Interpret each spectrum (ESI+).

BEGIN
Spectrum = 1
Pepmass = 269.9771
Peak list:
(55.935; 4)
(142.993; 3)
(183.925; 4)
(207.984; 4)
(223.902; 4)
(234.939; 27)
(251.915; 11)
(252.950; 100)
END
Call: Tentative composition C10H9BrNO3+. tR 47 s.
Peaks: 252.950 C10H6BrO3+ loss of NH3

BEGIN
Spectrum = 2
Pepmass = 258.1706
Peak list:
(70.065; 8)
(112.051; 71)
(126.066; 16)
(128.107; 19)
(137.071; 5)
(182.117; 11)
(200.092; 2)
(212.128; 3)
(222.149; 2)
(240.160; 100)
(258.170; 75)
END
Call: Ion C13H24NO4+, likely [M+H]+ of C13H23NO4; structure open. tR 69 s.
Peaks: 70.065 C4H8N+ loss of C9H16O4; 128.107 C7H14NO+ loss of C6H10O3; 182.117 C10H16NO2+ loss of C3H8O2; 240.160 C13H22NO3+ loss of H2O; 258.170 C13H24NO4+ precursor

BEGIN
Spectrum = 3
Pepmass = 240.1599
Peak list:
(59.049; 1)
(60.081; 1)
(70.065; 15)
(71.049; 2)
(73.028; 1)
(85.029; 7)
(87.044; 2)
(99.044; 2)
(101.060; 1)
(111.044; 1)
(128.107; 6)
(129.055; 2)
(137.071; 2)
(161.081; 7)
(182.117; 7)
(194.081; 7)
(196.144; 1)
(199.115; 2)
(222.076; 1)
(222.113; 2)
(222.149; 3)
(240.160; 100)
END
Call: Ion C13H22NO3+, likely [M+H]+ of C13H21NO3; structure open. tR 70 s.
Peaks: 59.049 C3H7O+ loss of C10H15NO2; 60.081 C3H10N+ loss of C10H12O3; 70.065 C4H8N+ loss of C9H14O3; 71.049 C4H7O+ loss of C9H15NO2; 73.028 C3H5O2+ loss of C10H17NO; 85.029 C4H5O2+ loss of C9H17NO; 87.044 C4H7O2+ loss of C9H15NO; 99.044 C5H7O2+ loss of C8H15NO; 101.060 C5H9O2+ loss of C8H13NO; 111.044 C6H7O2+ loss of C7H15NO; 128.107 C7H14NO+ loss of C6H8O2; 129.055 C6H9O3+ loss of C7H13N; 182.117 C10H16NO2+ loss of C3H6O; 222.149 C13H20NO2+ loss of H2O; 240.160 C13H22NO3+ precursor

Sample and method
Study organism: Cyanobacteria
Mass spectrometer: Q Exactive
Study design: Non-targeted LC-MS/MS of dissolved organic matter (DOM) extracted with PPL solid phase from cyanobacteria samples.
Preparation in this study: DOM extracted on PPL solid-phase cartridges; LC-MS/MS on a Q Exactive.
Material: dissolved organic matter PPL extract
Extract: PPL solid phase extraction
Title: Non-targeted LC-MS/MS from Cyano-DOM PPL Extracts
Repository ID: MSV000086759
